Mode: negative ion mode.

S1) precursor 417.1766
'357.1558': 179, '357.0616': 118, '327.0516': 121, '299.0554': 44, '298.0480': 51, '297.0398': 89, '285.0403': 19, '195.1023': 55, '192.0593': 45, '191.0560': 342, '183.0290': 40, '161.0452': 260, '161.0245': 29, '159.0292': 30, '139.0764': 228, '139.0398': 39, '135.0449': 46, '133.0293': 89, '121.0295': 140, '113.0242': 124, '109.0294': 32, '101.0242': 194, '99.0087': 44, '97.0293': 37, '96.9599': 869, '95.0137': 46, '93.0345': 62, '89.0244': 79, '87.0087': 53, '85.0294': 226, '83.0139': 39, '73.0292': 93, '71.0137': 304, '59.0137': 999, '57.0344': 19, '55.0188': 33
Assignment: Mass differences fit C2H4O2 to 357.1558. By mass alone: 161.0452 C6H9O5-, 139.0764 C8H11O2-, 85.0294 C4H5O2-, 71.0137 C3H3O2-, 59.0137 C2H3O2-. Often a marker: 161.0452 (hexose fragment); isomers are possible. Collision energy 27.5.

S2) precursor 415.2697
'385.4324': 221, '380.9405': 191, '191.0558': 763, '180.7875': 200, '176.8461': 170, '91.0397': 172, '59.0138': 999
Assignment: Peaks explained: 191.0558 C7H11O6-, 59.0138 C2H3O2-. Tentative composition C22H39O7-. Collision energy 27.5.

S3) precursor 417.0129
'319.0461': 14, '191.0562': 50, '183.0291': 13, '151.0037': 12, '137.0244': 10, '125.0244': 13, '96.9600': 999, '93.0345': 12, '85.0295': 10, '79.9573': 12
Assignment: Formula candidates: C15H13O12S- 0.18. Collision energy 27.5.

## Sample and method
Species named by the depositors: Nerium oleander
Acquired on: Q Exactive
Dataset: Reference metabolome of Nerium oleander, several tissues, redundant spectra removed
